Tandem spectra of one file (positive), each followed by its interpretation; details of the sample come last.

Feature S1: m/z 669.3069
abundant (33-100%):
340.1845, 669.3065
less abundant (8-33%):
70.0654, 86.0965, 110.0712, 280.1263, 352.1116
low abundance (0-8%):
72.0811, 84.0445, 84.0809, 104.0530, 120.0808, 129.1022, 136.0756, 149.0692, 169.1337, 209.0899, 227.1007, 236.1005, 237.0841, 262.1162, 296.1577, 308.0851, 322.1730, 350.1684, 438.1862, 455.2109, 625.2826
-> Fragments with one fitting formula: 136.0756 C8H10NO+, 129.1022 C6H13N2O+, 120.0808 C8H10N+, 110.0712 C5H8N3+, 86.0965 C5H12N+, 84.0809 C5H10N+, 84.0445 C4H6NO+, 72.0811 C4H10N+, 70.0654 C4H8N+. Commonly read as 110.0712 (histidine immonium), 86.0965 (leucine or isoleucine immonium), 84.0809 (lysine or pipecolate immonium), though other structures fit. Eluted at 510 s.

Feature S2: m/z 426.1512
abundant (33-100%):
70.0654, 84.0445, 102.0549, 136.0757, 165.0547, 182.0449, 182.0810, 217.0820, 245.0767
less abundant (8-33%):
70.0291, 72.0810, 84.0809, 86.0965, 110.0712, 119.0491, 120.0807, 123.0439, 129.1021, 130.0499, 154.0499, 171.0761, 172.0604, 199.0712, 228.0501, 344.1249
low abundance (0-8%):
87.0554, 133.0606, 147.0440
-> [M+H]+ of C18H23N3O9; a weak lead is Asp-Glu-Tyr, NC(CC(=O)O)C(=O)NC(CCC(=O)O)C(=O)NC(Cc1ccc(O)cc1)C(=O)O or something close to it. Likely class: Polypeptides. Eluted at 468 s.
Assigned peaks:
70.0291: C3H4NO+
70.0654: C4H8N+
72.0810: C4H10N+
84.0445: C4H6NO+
84.0809: C5H10N+
86.0965: C5H12N+
87.0554: C3H7N2O+
102.0549: C4H8NO2+
110.0712: C5H8N3+
119.0491: C8H7O+
120.0807: C8H10N+
123.0439: C7H7O2+
129.1021: C6H13N2O+
130.0499: C5H8NO3+
133.0606: C4H9N2O3+
136.0757: C8H10NO+
147.0440: C9H7O2+
154.0499: C7H8NO3+
165.0547: C9H9O3+
171.0761: C7H11N2O3+
172.0604: C7H10NO4+
182.0449: C8H8NO4+
182.0810: C9H12NO3+
199.0712: C8H11N2O4+
217.0820: C8H13N2O5+
228.0501: C9H10NO6+
245.0767: C9H13N2O6+
344.1249: C17H18N3O5+
Possible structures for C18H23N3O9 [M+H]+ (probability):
Asp-Glu-Tyr, NC(CC(=O)O)C(=O)NC(CCC(=O)O)C(=O)NC(Cc1ccc(O)cc1)C(=O)O 0.59
none of these 0.41

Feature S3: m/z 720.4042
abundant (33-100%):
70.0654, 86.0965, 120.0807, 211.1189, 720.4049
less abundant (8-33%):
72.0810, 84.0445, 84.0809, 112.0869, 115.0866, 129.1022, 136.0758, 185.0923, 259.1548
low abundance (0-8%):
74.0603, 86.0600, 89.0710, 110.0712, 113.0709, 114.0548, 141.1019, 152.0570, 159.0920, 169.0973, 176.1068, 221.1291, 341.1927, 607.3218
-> Fragments with one fitting formula: 169.0973 C8H13N2O2+, 159.0920 C10H11N2+, 136.0758 C8H10NO+, 129.1022 C6H13N2O+, 120.0807 C8H10N+, 115.0866 C5H11N2O+, 114.0548 C5H8NO2+, 113.0709 C5H9N2O+, 112.0869 C5H10N3+, 110.0712 C5H8N3+, 86.0965 C5H12N+, 86.0600 C4H8NO+, 84.0809 C5H10N+, 84.0445 C4H6NO+, 74.0603 C3H8NO+, 72.0810 C4H10N+, 70.0654 C4H8N+. Commonly read as 120.0807 (phenylalanine immonium), 86.0965 (leucine or isoleucine immonium), 84.0809 (lysine or pipecolate immonium), though other structures fit. Eluted at 502 s.

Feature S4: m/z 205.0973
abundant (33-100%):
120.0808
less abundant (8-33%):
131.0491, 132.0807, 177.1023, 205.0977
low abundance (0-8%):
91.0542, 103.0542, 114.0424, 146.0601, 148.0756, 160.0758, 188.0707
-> [M+H]+ of C11H12N2O2; a weak lead is O=C1CNC(=O)C(Cc2ccccc2)N1 or something close to it. Likely class: Carboxylic acids and derivatives. Eluted at 484 s.
Assigned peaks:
91.0542: C7H7+
103.0542: C8H7+
120.0808: C8H10N+
131.0491: C9H7O+
132.0807: C9H10N+
146.0601: C9H8NO+
160.0758: C10H10NO+
177.1023: C10H13N2O+
188.0707: C11H10NO2+
205.0977: precursor
Possible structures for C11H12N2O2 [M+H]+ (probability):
O=C1CNC(=O)C(Cc2ccccc2)N1 0.58
none of these 0.42

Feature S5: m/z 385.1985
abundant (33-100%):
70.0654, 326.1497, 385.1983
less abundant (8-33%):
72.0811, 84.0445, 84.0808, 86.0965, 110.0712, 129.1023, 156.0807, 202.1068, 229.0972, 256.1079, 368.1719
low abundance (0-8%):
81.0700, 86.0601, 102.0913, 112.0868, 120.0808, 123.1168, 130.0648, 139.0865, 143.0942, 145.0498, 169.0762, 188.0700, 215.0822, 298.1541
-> Precursor loses NH3 to 368.1719. Fragments with one fitting formula: 156.0807 C11H10N+, 139.0865 C7H11N2O+, 130.0648 C9H8N+, 129.1023 C6H13N2O+, 123.1168 C9H15+, 120.0808 C8H10N+, 112.0868 C5H10N3+, 110.0712 C5H8N3+, 102.0913 C5H12NO+, 86.0965 C5H12N+, 86.0601 C4H8NO+, 84.0808 C5H10N+, 84.0445 C4H6NO+, 81.0700 C6H9+, 72.0811 C4H10N+, 70.0654 C4H8N+. Commonly read as 110.0712 (histidine immonium), 86.0965 (leucine or isoleucine immonium), 84.0808 (lysine or pipecolate immonium), though other structures fit. Ranked ion formulas (unconfirmed): C19H25N6O3+, score 0.47. Eluted at 466 s.

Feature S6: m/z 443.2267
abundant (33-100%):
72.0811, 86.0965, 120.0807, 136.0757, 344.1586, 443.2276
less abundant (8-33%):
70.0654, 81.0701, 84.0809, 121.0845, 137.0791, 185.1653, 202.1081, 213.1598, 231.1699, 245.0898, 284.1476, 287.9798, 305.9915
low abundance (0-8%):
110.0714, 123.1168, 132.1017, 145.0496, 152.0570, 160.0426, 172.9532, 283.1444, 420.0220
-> C21H32N4NaO5+; most likely C21H32N4O5 as [M+Na]+. No structure assigned. Likely class: Polypeptides. This ion alone may not settle the call. Eluted at 501 s.
Assigned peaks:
70.0654: C4H8N+
72.0811: C4H10N+
81.0701: C6H9+
84.0809: C5H10N+
86.0965: C5H12N+
110.0714: C5H8N3+
120.0807: C8H10N+
123.1168: C9H15+
132.1017: C6H14NO2+
136.0757: C8H10NO+
145.0496: C6H9O4+
185.1653: C10H21N2O+
202.1081: C9H16NO4+
213.1598: C11H21N2O2+
231.1699: C11H23N2O3+
245.0898: C11H14N2NaO3+
283.1444: C17H19N2O2+
284.1476: C12H23NNaO5+
344.1586: C16H23N3NaO4+
443.2276: precursor

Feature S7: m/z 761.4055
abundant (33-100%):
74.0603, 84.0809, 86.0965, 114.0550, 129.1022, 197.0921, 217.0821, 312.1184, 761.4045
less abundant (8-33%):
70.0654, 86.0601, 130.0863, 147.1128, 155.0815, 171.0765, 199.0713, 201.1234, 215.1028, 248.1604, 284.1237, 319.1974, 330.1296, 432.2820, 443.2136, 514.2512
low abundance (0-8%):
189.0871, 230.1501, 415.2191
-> Fragments with one fitting formula: 171.0765 C7H11N2O3+, 155.0815 C7H11N2O2+, 147.1128 C6H15N2O2+, 130.0863 C6H12NO2+, 129.1022 C6H13N2O+, 114.0550 C5H8NO2+, 86.0965 C5H12N+, 86.0601 C4H8NO+, 84.0809 C5H10N+, 74.0603 C3H8NO+, 70.0654 C4H8N+. Commonly read as 86.0965 (leucine or isoleucine immonium), 84.0809 (lysine or pipecolate immonium), though other structures fit. Eluted at 459 s.

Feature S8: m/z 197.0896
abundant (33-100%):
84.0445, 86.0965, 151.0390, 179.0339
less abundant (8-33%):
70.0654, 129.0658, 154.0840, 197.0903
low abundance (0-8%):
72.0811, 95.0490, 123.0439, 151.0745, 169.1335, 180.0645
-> Ion formula C7H14N2NaO3+; adduct and structure open. This ion alone may not settle the call. Eluted at 502 s.

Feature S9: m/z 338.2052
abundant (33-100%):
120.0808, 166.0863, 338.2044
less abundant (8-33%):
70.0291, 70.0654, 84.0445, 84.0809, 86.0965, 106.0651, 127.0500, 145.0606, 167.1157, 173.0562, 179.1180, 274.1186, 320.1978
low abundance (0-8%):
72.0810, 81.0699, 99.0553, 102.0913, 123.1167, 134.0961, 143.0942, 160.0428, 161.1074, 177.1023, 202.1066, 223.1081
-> Best ion formula, uncertain: C15H29N3NaO4+. This ion alone may not settle the call. Eluted at 491 s.
Assigned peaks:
70.0291: C3H4NO+
70.0654: C4H8N+
72.0810: C4H10N+
81.0699: C6H9+
84.0445: C4H6NO+
84.0809: C5H10N+
86.0965: C5H12N+
99.0553: C4H7N2O+
102.0913: C5H12NO+
106.0651: C7H8N+
120.0808: C8H10N+
123.1167: C9H15+
127.0500: C5H7N2O2+
134.0961: C9H12N+
145.0606: C5H9N2O3+
161.1074: C10H13N2+
166.0863: C9H12NO2+
167.1157: C7H16N2NaO+
173.0562: C6H9N2O4+
177.1023: C10H13N2O+
179.1180: C10H15N2O+
202.1066: C9H16NO4+
338.2044: precursor

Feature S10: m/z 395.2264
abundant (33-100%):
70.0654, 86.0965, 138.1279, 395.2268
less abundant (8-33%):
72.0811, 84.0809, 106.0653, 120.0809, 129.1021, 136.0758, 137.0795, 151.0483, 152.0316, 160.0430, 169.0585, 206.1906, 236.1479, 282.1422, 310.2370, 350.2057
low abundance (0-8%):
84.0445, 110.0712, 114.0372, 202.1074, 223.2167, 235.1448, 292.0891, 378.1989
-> [M+Na]+ of C17H32N4O5; a weak lead is Ile-Ile-Gln, CCC(C)C(N)C(=O)NC(C(=O)NC(CCC(N)=O)C(=O)O)C(C)CC or something close to it. This ion alone may not settle the call. Eluted at 483 s.
Assigned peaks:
70.0654: C4H8N+
72.0811: C4H10N+
84.0445: C4H6NO+
84.0809: C5H10N+
86.0965: C5H12N+
106.0653: C7H8N+
110.0712: C5H8N3+
120.0809: C8H10N+
129.1021: C6H13N2O+
136.0758: C8H10NO+
137.0795: C4H10N4Na+
138.1279: C9H16N+
151.0483: C5H8N2NaO2+
152.0316: C5H7NNaO3+
169.0585: C5H10N2NaO3+
202.1074: C9H16NO4+
206.1906: C14H24N+
223.2167: C14H27N2+
282.1422: C11H21N3NaO4+
310.2370: C16H30N4O2+•
350.2057: C16H29N3NaO4+
378.1989: C17H29N3NaO5+
395.2268: precursor

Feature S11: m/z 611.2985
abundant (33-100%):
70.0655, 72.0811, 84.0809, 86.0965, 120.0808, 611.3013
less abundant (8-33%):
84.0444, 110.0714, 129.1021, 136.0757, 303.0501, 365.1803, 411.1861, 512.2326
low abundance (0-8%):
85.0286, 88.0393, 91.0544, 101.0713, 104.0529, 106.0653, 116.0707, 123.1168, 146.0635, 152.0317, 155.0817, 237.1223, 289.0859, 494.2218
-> Fragments with one fitting formula: 155.0817 C7H11N2O2+, 136.0757 C8H10NO+, 120.0808 C8H10N+, 110.0714 C5H8N3+, 101.0713 C4H9N2O+, 86.0965 C5H12N+, 84.0809 C5H10N+, 84.0444 C4H6NO+, 72.0811 C4H10N+, 70.0655 C4H8N+. Commonly read as 120.0808 (phenylalanine immonium), 86.0965 (leucine or isoleucine immonium), 84.0809 (lysine or pipecolate immonium), though other structures fit. Eluted at 517 s.

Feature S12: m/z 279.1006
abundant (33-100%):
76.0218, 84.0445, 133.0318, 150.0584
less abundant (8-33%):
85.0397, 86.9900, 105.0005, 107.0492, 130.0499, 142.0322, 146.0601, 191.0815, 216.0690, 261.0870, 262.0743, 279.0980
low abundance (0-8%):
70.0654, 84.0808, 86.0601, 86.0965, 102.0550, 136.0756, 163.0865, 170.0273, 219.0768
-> Tentatively CCOC(=O)C(CS)NC(=O)CCC(N)C(=O)O (C10H18N2O5S, [M+H]+). Likely class: Carboxylic acids and derivatives. Eluted at 449 s.
Assigned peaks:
70.0654: C4H8N+
76.0218: C2H6NS+
84.0445: C4H6NO+
84.0808: C5H10N+
85.0397: C3H5N2O+
86.0601: C4H8NO+
86.9900: C3H3OS+
105.0005: C3H5O2S+
107.0492: C7H7O+
130.0499: C5H8NO3+
133.0318: C5H9O2S+
136.0756: C8H10NO+
142.0322: C6H8NOS+
146.0601: C9H8NO+
150.0584: C5H12NO2S+
163.0865: C9H11N2O+
170.0273: C7H8NO2S+
191.0815: C10H11N2O2+
216.0690: C9H14NO3S+
262.0743: C10H16NO5S+
279.0980: precursor
Possible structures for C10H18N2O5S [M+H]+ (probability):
CCOC(=O)C(CS)NC(=O)CCC(N)C(=O)O 0.67
none of these 0.33

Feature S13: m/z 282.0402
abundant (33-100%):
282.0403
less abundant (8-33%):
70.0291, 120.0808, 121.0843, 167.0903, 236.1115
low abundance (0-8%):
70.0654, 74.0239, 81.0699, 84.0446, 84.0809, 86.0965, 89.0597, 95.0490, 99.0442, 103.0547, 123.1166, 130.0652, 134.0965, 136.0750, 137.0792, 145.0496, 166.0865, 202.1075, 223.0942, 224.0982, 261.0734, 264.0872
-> Best ion formula, uncertain: C10H13NNaO5S+. This ion alone may not settle the call. Eluted at 497 s.
Assigned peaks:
70.0291: C3H4NO+
70.0654: C4H8N+
74.0239: C2H4NO2+
81.0699: C6H9+
84.0446: C4H6NO+
84.0809: C5H10N+
89.0597: C4H9O2+
120.0808: C8H10N+
130.0652: C9H8N+
136.0750: C8H10NO+
145.0496: C6H9O4+
166.0865: C9H12NO2+
282.0403: precursor

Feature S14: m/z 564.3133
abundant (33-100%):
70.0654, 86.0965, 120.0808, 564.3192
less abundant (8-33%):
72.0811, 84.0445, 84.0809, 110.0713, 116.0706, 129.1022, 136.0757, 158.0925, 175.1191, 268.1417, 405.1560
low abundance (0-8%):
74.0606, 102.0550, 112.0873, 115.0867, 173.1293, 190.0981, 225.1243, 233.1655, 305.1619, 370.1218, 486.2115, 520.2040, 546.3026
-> Ranked ion formulas (unconfirmed): C25H46N3O11+, score 0.73. If right, neutral C25H45N3O11, [M+H]+. If C25H46N3O11+: fragment formulas: 225.1243 C11H17N2O3+, 190.0981 C10H12N3O+, 173.1293 C8H17N2O2+, 158.0925 C6H12N3O2+, 136.0757 C8H10NO+, 129.1022 C6H13N2O+, 120.0808 C8H10N+, 116.0706 C5H10NO2+, 115.0867 C5H11N2O+, 112.0873 C5H10N3+, 110.0713 C5H8N3+, 102.0550 C4H8NO2+, 86.0965 C5H12N+, 84.0809 C5H10N+, 84.0445 C4H6NO+, 74.0606 C3H8NO+, 72.0811 C4H10N+, 70.0654 C4H8N+. Eluted at 495 s.

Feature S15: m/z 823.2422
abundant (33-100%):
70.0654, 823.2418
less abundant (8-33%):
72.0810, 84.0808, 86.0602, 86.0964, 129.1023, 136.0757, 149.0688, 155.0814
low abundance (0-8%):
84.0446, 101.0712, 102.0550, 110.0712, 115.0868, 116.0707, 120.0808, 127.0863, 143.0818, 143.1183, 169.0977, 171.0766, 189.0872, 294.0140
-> Fragments with one fitting formula: 171.0766 C7H11N2O3+, 155.0814 C7H11N2O2+, 143.0818 C6H11N2O2+, 136.0757 C8H10NO+, 129.1023 C6H13N2O+, 120.0808 C8H10N+, 115.0868 C5H11N2O+, 110.0712 C5H8N3+, 86.0964 C5H12N+, 86.0602 C4H8NO+, 84.0808 C5H10N+, 84.0446 C4H6NO+, 72.0810 C4H10N+, 70.0654 C4H8N+. Commonly read as 84.0808 (lysine or pipecolate immonium), 70.0654 (proline immonium), though other structures fit. Eluted at 474 s.

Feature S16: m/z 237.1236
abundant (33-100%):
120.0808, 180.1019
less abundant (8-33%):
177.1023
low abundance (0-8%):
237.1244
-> Likely methyl (2S)-2-[(2-aminoacetyl)amino]-3-phenylpropanoate, COC(=O)C(Cc1ccccc1)NC(=O)CN or a close isomer (C12H16N2O3, [M+H]+). Likely class: Carboxylic acids and derivatives. Eluted at 472 s.
Assigned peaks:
120.0808: C8H10N+
177.1023: C10H13N2O+
180.1019: C10H14NO2+
237.1244: precursor
Possible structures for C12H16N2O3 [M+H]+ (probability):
methyl (2S)-2-[(2-aminoacetyl)amino]-3-phenylpropanoate, COC(=O)C(Cc1ccccc1)NC(=O)CN 0.75
none of these 0.25

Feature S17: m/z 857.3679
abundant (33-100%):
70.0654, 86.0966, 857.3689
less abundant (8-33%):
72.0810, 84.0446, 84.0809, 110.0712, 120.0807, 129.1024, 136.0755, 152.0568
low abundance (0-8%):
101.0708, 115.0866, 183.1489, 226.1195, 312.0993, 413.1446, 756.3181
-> Fragments with one fitting formula: 129.1024 C6H13N2O+, 120.0807 C8H10N+, 115.0866 C5H11N2O+, 110.0712 C5H8N3+, 101.0708 C4H9N2O+, 86.0966 C5H12N+, 84.0809 C5H10N+, 84.0446 C4H6NO+, 72.0810 C4H10N+, 70.0654 C4H8N+. Commonly read as 86.0966 (leucine or isoleucine immonium), 84.0809 (lysine or pipecolate immonium), 70.0654 (proline immonium), though other structures fit. Eluted at 510 s.

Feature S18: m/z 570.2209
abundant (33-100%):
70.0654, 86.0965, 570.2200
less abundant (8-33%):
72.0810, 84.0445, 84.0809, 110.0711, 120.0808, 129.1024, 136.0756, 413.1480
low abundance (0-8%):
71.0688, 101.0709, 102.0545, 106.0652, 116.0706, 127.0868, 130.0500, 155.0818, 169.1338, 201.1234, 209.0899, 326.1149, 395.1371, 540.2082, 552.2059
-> Fragments with one fitting formula: 136.0756 C8H10NO+, 129.1024 C6H13N2O+, 120.0808 C8H10N+, 110.0711 C5H8N3+, 102.0545 C4H8NO2+, 101.0709 C4H9N2O+, 86.0965 C5H12N+, 84.0809 C5H10N+, 84.0445 C4H6NO+, 72.0810 C4H10N+, 70.0654 C4H8N+. Commonly read as 136.0756 (tyrosine immonium), 120.0808 (phenylalanine immonium), 110.0711 (histidine immonium), though other structures fit. Eluted at 499 s.

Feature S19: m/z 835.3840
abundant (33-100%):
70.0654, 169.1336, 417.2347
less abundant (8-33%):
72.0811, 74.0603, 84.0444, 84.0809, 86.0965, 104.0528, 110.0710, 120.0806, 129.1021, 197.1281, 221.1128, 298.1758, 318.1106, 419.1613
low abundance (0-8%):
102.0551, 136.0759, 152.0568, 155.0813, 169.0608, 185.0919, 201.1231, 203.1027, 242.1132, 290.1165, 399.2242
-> Fragments with one fitting formula: 169.1336 C9H17N2O+, 169.0608 C7H9N2O3+, 136.0759 C8H10NO+, 120.0806 C8H10N+, 110.0710 C5H8N3+, 102.0551 C4H8NO2+, 86.0965 C5H12N+, 84.0809 C5H10N+, 84.0444 C4H6NO+, 74.0603 C3H8NO+, 72.0811 C4H10N+, 70.0654 C4H8N+. Commonly read as 86.0965 (leucine or isoleucine immonium), 70.0654 (proline immonium), though other structures fit. Eluted at 510 s.

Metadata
Organism: Ampelomyces
Mass spectrometer: Q Exactive
Preparation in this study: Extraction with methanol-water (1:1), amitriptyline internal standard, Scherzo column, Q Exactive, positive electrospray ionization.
Extract: methanol-water (1:1)
Time: 1 month
Material: fungal Mycelia
Method: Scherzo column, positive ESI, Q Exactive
Dataset: Tomato Endophyte Positive Mode
